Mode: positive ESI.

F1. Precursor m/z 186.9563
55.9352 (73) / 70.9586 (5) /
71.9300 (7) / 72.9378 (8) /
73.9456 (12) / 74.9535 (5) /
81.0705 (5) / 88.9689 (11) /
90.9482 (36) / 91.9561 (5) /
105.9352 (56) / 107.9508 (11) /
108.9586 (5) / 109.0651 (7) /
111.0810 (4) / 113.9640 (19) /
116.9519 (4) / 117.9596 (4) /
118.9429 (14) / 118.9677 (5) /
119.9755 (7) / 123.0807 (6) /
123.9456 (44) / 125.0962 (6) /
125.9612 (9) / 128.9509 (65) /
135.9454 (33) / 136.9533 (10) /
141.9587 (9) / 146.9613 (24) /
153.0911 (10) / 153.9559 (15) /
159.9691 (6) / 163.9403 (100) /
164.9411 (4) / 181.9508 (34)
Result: Reads as inorganic or metal-containing ion. Estimated probability 0.80. Retention time: 2.0 min.

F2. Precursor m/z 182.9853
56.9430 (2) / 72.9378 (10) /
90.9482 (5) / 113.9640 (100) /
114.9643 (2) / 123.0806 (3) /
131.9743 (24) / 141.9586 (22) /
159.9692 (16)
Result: Reads as inorganic or metal-containing ion. Estimated probability 0.80. Retention time: 2.1 min.

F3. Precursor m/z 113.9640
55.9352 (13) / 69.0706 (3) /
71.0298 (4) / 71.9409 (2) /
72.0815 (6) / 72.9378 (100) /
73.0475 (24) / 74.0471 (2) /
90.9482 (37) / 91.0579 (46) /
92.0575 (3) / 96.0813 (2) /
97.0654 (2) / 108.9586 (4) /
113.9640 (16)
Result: Reads as iron adduct ion (FeC2H4NO+). Estimated probability 0.97. Retention time: 2.1 min.

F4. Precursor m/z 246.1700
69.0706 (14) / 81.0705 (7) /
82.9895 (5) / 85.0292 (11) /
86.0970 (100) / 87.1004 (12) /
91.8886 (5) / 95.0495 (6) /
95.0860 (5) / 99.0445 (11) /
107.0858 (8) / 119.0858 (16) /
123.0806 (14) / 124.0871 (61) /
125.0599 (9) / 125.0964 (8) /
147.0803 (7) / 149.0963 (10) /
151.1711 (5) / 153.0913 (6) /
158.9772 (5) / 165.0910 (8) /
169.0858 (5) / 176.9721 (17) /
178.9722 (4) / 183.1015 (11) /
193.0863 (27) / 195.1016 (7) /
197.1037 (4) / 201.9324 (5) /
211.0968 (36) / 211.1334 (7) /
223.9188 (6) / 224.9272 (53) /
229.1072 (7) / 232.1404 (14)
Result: Ion formula C12H24NO4+; adduct and structure open. Retention time: 2.1 min.

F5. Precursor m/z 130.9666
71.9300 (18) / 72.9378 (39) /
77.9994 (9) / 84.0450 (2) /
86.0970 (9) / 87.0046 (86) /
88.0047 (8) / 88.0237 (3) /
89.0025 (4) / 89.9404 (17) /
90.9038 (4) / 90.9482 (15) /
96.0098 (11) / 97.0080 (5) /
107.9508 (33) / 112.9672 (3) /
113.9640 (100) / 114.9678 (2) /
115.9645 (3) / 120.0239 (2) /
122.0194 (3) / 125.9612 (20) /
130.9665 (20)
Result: Reads as iron adduct ion (FeC2H5NO2+). Estimated probability 0.97. Retention time: 2.2 min.

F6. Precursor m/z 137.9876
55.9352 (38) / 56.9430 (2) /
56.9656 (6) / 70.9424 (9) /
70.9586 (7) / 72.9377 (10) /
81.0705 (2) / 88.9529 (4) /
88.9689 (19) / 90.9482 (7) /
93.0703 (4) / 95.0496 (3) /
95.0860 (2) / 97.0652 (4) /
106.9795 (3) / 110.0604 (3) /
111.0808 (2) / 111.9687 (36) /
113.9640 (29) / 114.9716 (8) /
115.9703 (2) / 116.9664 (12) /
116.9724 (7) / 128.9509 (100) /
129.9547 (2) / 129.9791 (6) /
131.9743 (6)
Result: Reads as inorganic or metal-containing ion. Estimated probability 0.80. Retention time: 2.2 min.

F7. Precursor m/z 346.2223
85.0289 (2) / 89.0602 (19) C4H9O2+ /
90.0636 (6) / 91.0644 (2) /
125.0599 (7) C7H9O2+ / 133.0860 (10) C6H13O3+ /
134.0893 (5) / 136.0618 (3) /
153.0546 (38) C8H9O3+ / 154.0628 (6) /
170.0574 (6) / 178.1158 (2) /
185.0808 (100) C9H13O4+ / 186.0842 (7) /
197.0808 (2) / 328.2048 (4) /
329.2072 (2)
Result: Tentative composition C17H32NO6+. Estimated probability 0.66. Retention time: 2.2 min.

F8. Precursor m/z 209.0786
59.0500 (3) C3H7O+ / 71.0498 (2) C4H7O+ /
83.0497 (2) C5H7O+ / 83.0859 (1) C6H11+ /
84.9602 (4) / 87.0446 (2) C4H7O2+ /
93.0704 (3) C7H9+ / 95.0498 (2) C6H7O+ /
95.0860 (1) C7H11+ / 97.0653 (1) C6H9O+ /
99.0445 (8) C5H7O2+ / 102.0554 (2) /
105.0340 (1) C7H5O+ / 105.0703 (2) C8H9+ /
107.0859 (4) C8H11+ / 109.0652 (5) C7H9O+ /
109.1015 (2) / 123.0806 (7) C8H11O+ (CH3NaO3 lost) /
125.9869 (1) / 131.0856 (2) /
133.1013 (2) / 135.0805 (4) C9H11O+ (H3NaO3 lost) /
149.0597 (4) C9H9O2+ (H5NaO2 lost) / 149.0963 (4) /
150.0912 (1) / 151.0390 (2) /
151.0755 (8) C9H11O2+ (H3NaO2 lost) / 151.1119 (2) /
167.1066 (1) / 167.1432 (1) /
175.1125 (1) / 187.9167 (18) /
192.1020 (3) / 193.1223 (2) /
205.9275 (9) / 209.0785 (100) C9H14NaO4+ (precursor)
Result: C9H14NaO4+; most likely C9H14O4 as [M+Na]+. No structure assigned. Estimated probability 0.74. Retention time: 2.2 min.

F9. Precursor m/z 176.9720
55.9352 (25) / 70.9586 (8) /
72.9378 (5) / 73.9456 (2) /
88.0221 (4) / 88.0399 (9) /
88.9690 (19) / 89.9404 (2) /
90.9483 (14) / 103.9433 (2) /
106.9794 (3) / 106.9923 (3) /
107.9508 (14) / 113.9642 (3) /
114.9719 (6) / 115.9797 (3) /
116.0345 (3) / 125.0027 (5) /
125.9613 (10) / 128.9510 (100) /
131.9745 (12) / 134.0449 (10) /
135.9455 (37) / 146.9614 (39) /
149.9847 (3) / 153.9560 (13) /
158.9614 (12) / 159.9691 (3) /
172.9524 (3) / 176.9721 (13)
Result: Reads as inorganic or metal-containing ion. Estimated probability 0.80. Retention time: 2.3 min.

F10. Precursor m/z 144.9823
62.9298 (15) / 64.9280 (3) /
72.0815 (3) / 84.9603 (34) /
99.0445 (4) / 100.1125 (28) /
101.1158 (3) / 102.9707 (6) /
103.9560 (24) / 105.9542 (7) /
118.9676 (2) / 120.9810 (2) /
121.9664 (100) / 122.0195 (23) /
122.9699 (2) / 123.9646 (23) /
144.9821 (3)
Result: Reads as inorganic or metal-containing ion. Estimated probability 0.80. Retention time: 2.3 min.

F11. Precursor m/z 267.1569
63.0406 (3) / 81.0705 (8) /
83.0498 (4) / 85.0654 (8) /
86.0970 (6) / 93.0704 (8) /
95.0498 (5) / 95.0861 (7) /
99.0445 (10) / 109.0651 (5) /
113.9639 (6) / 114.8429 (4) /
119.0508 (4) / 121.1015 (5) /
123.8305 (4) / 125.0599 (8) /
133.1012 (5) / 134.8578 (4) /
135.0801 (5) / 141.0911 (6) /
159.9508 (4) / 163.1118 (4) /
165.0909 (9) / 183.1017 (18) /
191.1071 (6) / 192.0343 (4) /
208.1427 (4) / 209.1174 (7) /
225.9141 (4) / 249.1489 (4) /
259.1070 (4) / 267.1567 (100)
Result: By mass alone: 141.0911 C8H13O2+, 99.0445 C5H7O2+, 95.0861 C7H11+, 86.0970 C5H12N+, 85.0654 C5H9O+, 83.0498 C5H7O+, 81.0705 C6H9+. Commonly read as 86.0970 (leucine or isoleucine immonium), though other structures fit. Retention time: 2.3 min.

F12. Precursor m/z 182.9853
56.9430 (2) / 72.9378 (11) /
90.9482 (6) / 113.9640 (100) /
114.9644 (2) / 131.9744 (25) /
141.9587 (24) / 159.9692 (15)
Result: Reads as inorganic or metal-containing ion. Estimated probability 0.80. Retention time: 2.3 min.

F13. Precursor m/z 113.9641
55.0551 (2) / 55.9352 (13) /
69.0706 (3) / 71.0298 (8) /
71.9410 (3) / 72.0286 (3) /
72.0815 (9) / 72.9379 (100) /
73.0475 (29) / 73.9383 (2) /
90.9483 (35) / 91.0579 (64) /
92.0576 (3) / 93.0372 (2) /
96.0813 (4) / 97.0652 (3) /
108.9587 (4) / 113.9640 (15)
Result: Reads as iron adduct ion (FeC2H4NO+). Estimated probability 0.97. Retention time: 2.3 min.

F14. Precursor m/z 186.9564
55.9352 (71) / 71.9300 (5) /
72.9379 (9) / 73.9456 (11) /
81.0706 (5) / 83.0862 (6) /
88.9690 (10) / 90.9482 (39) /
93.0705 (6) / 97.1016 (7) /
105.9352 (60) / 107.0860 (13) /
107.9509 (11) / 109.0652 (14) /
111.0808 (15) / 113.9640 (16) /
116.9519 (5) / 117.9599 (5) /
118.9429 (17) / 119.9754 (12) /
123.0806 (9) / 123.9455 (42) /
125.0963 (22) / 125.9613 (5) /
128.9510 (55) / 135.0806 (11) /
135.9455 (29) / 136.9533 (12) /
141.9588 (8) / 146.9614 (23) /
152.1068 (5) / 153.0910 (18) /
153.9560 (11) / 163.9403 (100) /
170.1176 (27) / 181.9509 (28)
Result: Reads as inorganic or metal-containing ion. Estimated probability 0.80. Retention time: 2.3 min.

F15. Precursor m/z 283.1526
57.0707 (2) C4H9+ / 71.0500 (3) C4H7O+ /
81.0705 (3) C6H9+ / 89.0603 (3) C4H9O2+ /
91.8882 (2) / 93.0704 (2) C7H9+ /
95.0496 (2) C6H7O+ / 95.0860 (4) C7H11+ /
99.0445 (14) C5H7O2+ / 99.0810 (3) C6H11O+ /
101.0601 (2) C5H9O2+ / 105.0703 (3) C8H9+ /
109.0652 (4) C7H9O+ / 119.0857 (2) C9H11+ /
123.0806 (5) C8H11O+ / 125.0600 (3) C7H9O2+ /
135.0805 (2) C9H11O+ / 137.0964 (2) C9H13O+ /
139.1116 (2) C9H15O+ / 149.0963 (4) C10H13O+ /
161.0961 (3) C11H13O+ / 165.0910 (4) C10H13O2+ /
167.1067 (4) C10H15O2+ / 183.1016 (6) C10H15O3+ /
189.0914 (4) / 205.1225 (3) C13H17O2+ (H7NaO3 lost) /
206.1153 (4) / 207.1015 (4) /
209.1175 (4) C12H17O3+ (CH7NaO2 lost) / 247.1329 (9) /
249.1492 (3) / 260.0587 (2) /
265.1425 (37) C13H22NaO4+ (H2O lost) / 266.1461 (6) /
278.7281 (2) / 283.1517 (100) C13H24NaO5+ (precursor)
Result: C13H24NaO5+; most likely C13H24O5 as [M+Na]+. No structure assigned. A better scan would help confirm this. Estimated probability 0.71. Retention time: 2.3 min.

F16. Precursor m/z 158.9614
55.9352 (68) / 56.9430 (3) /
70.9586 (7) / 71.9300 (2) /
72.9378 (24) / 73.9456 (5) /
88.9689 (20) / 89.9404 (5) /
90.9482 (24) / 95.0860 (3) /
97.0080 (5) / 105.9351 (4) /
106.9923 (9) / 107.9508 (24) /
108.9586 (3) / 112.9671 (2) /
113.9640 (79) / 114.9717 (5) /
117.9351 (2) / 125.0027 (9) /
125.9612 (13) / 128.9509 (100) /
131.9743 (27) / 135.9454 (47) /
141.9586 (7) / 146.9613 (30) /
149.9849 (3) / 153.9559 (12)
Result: Reads as inorganic or metal-containing ion. Estimated probability 0.80. Retention time: 2.3 min.

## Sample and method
Species: Homo sapiens
Acquired on: Q Exactive
Study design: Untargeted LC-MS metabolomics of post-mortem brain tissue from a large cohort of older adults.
Run details: material: brain tissue
Title: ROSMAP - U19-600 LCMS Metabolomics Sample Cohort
Keywords: brain
Accession: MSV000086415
